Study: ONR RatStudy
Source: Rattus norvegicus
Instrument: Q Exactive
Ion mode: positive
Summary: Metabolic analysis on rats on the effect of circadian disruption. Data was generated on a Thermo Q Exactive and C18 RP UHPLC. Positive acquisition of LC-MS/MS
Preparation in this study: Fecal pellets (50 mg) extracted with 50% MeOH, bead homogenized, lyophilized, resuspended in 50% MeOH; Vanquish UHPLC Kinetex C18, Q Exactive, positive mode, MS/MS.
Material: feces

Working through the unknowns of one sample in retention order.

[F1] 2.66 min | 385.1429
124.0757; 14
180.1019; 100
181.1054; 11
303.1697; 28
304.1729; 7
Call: Formula candidates: C17H25N2O6S+ 0.57. The first would be C17H24N2O6S as [M+H]+. Under C17H25N2O6S+: peaks explained: 303.1697 C17H23N2O3+, 180.1019 C10H14NO2+, 124.0757 C7H10NO+. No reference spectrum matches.

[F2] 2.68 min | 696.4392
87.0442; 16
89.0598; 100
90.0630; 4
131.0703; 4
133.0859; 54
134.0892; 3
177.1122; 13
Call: Likely HO-PEG15-OH, OCCOCCOCCOCCOCCOCCOCCOCCOCCOCCOCCOCCOCCOCCOCCO (C30H62O16, [M+NH4]+). Estimated probability 0.89.
Peak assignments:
- 87.0442 C4H7O2+
- 89.0598 C4H9O2+ from *CCOCCO
- 133.0859 C6H13O3+ from *CCOCCOCCO
- 177.1122 C8H17O4+ from *CCOCCOCCOCCO
Candidates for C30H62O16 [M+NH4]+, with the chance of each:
- HO-PEG15-OH, OCCOCCOCCOCCOCCOCCOCCOCCOCCOCCOCCOCCOCCOCCOCCO (89%)
- none of these (11%)

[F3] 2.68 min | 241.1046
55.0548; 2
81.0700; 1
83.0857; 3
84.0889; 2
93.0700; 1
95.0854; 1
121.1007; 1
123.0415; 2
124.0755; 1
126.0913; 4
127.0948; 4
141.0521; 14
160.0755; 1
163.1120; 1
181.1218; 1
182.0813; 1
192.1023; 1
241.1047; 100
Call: C10H18NaO5+; most likely C10H18O5 as [M+Na]+. No structure assigned. Another ion of the same compound would help confirm this. Estimated probability 0.82.
Peak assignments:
- 55.0548 C4H7+
- 81.0700 C6H9+
- 83.0857 C6H11+
- 93.0700 C7H9+
- 95.0854 C7H11+
- 121.1007 C9H13+
- 123.0415 C5H8NaO2+
- 141.0521 C5H10NaO3+
- 241.1047 C10H18NaO5+ (precursor)

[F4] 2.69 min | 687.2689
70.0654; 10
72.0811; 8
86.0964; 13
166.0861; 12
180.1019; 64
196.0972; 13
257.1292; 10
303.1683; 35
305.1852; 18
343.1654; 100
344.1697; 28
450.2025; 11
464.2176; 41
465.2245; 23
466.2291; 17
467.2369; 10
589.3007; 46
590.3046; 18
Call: Best ion formula, uncertain: C33H43N4O10S+. Estimated probability 0.54.
Peak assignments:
- 70.0654 C4H8N+
- 72.0811 C4H10N+
- 86.0964 C5H12N+
- 166.0861 C9H12NO2+
- 180.1019 C10H14NO2+
- 196.0972 C10H14NO3+
- 305.1852 C17H25N2O3+
- 450.2025 C25H28N3O5+
- 466.2291 C30H32N3S+
- 589.3007 C33H41N4O6+ (loss of H2O4S)

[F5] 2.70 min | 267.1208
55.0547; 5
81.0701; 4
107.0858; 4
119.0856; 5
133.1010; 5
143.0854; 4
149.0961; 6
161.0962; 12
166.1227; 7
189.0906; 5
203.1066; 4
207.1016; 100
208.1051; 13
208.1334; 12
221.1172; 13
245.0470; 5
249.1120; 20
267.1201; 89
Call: Best ion formula, uncertain: C12H20NaO5+. This scan alone may not settle the call. Estimated probability 0.79.
Peak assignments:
- 55.0547 C4H7+
- 81.0701 C6H9+
- 107.0858 C8H11+
- 119.0856 C9H11+
- 133.1010 C10H13+
- 149.0961 C10H13O+
- 161.0962 C11H13O+
- 189.0906 C12H13O2+ (loss of H7NaO3)
- 207.1016 C12H15O3+ (loss of H5NaO2)
- 267.1201 C12H20NaO5+ (precursor)

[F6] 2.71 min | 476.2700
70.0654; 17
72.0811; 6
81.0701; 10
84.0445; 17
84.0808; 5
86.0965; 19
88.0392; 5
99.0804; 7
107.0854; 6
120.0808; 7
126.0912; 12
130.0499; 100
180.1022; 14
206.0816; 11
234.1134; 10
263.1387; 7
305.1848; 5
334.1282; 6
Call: By mass alone: 130.0499 C5H8NO3+, 120.0808 C8H10N+, 107.0854 C8H11+, 88.0392 C3H6NO2+, 86.0965 C5H12N+, 84.0808 C5H10N+, 84.0445 C4H6NO+, 81.0701 C6H9+, 72.0811 C4H10N+, 70.0654 C4H8N+. Commonly read as 86.0965 (leucine or isoleucine immonium), 84.0445 (glutamate or glutamine fragment), 70.0654 (proline immonium), though other structures fit. No formula scored well. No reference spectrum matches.

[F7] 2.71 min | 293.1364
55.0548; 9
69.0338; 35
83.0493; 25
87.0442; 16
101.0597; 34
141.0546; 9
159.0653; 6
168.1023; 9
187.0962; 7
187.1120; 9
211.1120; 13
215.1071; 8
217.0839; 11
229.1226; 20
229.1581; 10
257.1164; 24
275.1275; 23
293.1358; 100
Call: Losses from the precursor: 2 H2O to 257.1164. By mass alone: 141.0546 C7H9O3+, 87.0442 C4H7O2+, 83.0493 C5H7O+, 69.0338 C4H5O+, 55.0548 C4H7+. No formula scored well. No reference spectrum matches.

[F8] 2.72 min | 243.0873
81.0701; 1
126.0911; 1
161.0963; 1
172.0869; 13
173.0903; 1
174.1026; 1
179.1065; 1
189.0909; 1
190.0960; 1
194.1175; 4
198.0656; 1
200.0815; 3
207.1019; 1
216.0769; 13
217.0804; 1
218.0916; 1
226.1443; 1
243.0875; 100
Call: Likely lumichrome, Cc1cc2nc3[nH]c(=O)[nH]c(=O)c3nc2cc1C or a close isomer (C12H10N4O2, [M+H]+). This scan alone may not settle the call. Estimated probability 0.83.
Peak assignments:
- 172.0869 C10H10N3+ (loss of C2HNO2)
- 198.0656 C11H8N3O+ (loss of CH3NO)
- 200.0815 C11H10N3O+ (loss of HNCO)
- 216.0769 C11H10N3O2+ (loss of HCN)
- 243.0875 C12H11N4O2+ (precursor)
Candidates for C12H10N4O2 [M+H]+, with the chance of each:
- lumichrome, Cc1cc2nc3[nH]c(=O)[nH]c(=O)c3nc2cc1C (41%)
- 6,9-dimethyl-1H-benzo[g]pteridine-2,4-dione, Cc1ccc(C)c2nc3c(=O)[nH]c(=O)[nH]c3nc12 (4%)
- 8,9-dimethyl-1H-pyrimido[5,4-c]cinnoline-2,4-dione, Cc1cc2nnc3c(=O)[nH]c(=O)[nH]c3c2cc1C (4%)
- 1,8-dimethylbenzo[g]pteridine-2,4-dione, Cc1ccc2nc3c(=O)[nH]c(=O)n(C)c3nc2c1 (4%)
- none of these (47%)
